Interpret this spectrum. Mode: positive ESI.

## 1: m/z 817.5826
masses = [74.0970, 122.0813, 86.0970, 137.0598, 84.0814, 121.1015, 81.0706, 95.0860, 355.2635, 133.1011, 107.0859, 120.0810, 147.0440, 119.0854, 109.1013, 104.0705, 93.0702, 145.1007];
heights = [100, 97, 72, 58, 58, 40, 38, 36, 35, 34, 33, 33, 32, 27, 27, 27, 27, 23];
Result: Low-mass fragments fit 137.0598 C8H9O2+, 122.0813 C4H12NO3+, 120.0810 C8H10N+, 119.0854 C9H11+, 109.1013 C8H13+, 107.0859 C8H11+, 104.0705 C4H10NO2+, 95.0860 C7H11+, 93.0702 C7H9+, 86.0970 C5H12N+. Commonly read as 120.0810 (phenylalanine immonium), 86.0970 (leucine or isoleucine immonium), though other structures fit. No formula scored well. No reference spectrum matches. It comes off at 6.7 min.

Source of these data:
Source given for the study: environmental samples
Mass spectrometer: Q Exactive HF
Preparation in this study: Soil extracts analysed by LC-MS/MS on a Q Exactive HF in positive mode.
Material: forest soil
Setting: forest
Method: positive mode LC-MS/MS, Q Exactive HF
Study: Tuebingen Forest Soil Meta-Metabolome
Tags: Soil, Meta-Metabolome
